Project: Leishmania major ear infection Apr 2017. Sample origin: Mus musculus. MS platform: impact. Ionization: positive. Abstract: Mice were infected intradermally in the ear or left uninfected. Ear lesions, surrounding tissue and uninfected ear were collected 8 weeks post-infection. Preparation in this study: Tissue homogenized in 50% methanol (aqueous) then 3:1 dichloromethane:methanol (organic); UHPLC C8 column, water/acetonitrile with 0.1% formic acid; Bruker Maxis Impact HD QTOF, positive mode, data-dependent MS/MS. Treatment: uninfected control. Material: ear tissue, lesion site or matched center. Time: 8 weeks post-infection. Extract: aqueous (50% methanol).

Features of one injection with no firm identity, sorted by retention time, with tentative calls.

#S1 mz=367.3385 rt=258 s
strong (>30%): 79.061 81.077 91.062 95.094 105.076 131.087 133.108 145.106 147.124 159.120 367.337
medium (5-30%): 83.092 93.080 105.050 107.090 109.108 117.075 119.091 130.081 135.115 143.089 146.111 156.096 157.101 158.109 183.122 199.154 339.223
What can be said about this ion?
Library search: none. No formula scored well.

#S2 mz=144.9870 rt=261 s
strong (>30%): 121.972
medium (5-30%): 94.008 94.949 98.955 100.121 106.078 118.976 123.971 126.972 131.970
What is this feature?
Reads as inorganic or metal-containing ion. Estimated probability 0.80.

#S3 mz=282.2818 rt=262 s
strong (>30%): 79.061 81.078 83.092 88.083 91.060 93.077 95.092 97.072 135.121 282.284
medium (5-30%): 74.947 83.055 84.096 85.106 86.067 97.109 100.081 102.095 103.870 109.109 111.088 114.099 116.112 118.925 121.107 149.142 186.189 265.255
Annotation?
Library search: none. No formula scored well. Neutral losses: NH3 to 265.255.

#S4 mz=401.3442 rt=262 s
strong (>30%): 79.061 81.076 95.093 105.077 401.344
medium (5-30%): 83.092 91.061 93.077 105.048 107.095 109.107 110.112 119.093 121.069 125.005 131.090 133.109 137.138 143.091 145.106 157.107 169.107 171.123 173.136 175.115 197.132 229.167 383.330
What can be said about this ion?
Best ion formula, uncertain: C27H45O2+. This scan alone may not settle the call. Much of the strong signal is not assigned to this ion.

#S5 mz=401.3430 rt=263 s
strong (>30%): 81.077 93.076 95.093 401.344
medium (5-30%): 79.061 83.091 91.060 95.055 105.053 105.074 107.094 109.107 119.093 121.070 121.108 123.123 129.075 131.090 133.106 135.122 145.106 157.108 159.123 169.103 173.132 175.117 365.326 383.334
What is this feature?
Best ion formula, uncertain: C27H45O2+. This scan alone may not settle the call. Much of the strong signal is not assigned to this ion.

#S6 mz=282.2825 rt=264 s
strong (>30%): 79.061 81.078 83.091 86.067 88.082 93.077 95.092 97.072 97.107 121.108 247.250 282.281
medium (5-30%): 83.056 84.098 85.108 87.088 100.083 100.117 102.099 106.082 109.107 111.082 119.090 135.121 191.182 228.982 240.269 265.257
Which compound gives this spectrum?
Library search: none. No formula scored well. Neutral losses: NH3 to 265.257.

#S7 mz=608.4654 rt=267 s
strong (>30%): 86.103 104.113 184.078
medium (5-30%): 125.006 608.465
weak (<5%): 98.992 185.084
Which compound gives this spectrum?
Likely formula C32H66NO7P ([M+H]+, ion C32H67NO7P+). Much of the strong signal is not assigned to this ion.

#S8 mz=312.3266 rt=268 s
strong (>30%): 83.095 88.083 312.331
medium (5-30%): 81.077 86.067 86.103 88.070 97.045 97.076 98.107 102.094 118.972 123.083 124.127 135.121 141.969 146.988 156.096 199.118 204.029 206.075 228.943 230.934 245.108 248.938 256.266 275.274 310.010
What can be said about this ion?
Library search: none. No formula scored well. Neutral losses: C4H8 to 256.266.

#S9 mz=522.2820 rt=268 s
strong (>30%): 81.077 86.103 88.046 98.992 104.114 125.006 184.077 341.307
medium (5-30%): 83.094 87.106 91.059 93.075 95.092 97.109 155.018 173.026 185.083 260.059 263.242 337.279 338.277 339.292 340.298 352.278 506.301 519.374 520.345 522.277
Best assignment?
Tentatively the lipid LPS 18:2 (C24H44NO9P, [M+H]+). Much of the strong signal is not assigned to this ion.

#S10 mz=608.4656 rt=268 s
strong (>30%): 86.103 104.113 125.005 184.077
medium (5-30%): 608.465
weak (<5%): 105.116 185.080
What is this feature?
Likely formula C32H66NO7P ([M+H]+, ion C32H67NO7P+). Much of the strong signal is not assigned to this ion.

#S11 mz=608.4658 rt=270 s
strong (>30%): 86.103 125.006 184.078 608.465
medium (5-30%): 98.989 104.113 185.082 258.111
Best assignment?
Likely formula C32H66NO7P ([M+H]+, ion C32H67NO7P+). Estimated probability 0.98.
Fragment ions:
  608.465: C32H67NO7P+ (precursor)
  184.078: C12H10NO+

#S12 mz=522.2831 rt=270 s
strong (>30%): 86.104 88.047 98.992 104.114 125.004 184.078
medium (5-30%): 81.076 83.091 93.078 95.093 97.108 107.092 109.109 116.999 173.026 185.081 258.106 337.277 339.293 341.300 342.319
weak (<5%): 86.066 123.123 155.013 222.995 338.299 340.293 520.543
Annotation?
Best ion formula, uncertain: C24H45NO9P+. Much of the strong signal is not assigned to this ion.

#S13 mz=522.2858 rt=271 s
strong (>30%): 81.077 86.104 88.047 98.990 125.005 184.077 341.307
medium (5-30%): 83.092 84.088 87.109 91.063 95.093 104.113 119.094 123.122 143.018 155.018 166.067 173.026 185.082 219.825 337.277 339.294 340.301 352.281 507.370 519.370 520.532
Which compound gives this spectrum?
Best ion formula, uncertain: C24H45NO9P+.

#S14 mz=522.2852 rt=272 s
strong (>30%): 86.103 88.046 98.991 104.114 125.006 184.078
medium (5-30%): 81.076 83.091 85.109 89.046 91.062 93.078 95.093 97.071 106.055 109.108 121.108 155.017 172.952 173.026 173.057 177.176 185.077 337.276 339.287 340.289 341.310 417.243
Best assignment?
Best ion formula, uncertain: C24H45NO9P+. Much of the strong signal is not assigned to this ion.

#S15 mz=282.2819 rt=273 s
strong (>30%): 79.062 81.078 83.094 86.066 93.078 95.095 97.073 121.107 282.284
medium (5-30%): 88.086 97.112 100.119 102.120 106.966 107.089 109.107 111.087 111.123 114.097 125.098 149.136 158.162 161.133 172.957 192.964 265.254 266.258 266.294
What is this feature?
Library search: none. No formula scored well.

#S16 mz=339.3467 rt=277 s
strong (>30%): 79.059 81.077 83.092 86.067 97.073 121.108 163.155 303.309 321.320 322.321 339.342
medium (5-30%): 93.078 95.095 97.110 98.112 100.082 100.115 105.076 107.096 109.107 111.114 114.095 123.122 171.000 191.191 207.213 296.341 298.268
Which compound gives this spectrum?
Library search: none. No formula scored well. Neutral losses: HNCO to 296.341.

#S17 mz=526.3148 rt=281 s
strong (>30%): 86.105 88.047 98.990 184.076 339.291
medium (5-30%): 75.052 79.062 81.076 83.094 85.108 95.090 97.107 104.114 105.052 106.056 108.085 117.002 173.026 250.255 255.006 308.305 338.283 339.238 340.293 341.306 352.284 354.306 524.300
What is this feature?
The ion is C24H49NO9P+. Much of the strong signal is not assigned to this ion.

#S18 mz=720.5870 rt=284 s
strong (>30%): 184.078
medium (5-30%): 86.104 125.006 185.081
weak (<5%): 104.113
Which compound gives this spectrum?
Probably PC O-32:0, C40H82NO7P, as [M+H]+. Estimated probability 0.90.
Fragment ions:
  184.078: C12H10NO+

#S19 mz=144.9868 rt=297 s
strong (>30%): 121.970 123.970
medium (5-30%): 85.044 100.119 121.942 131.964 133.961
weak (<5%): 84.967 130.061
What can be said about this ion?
Reads as inorganic or metal-containing ion. Estimated probability 0.80.
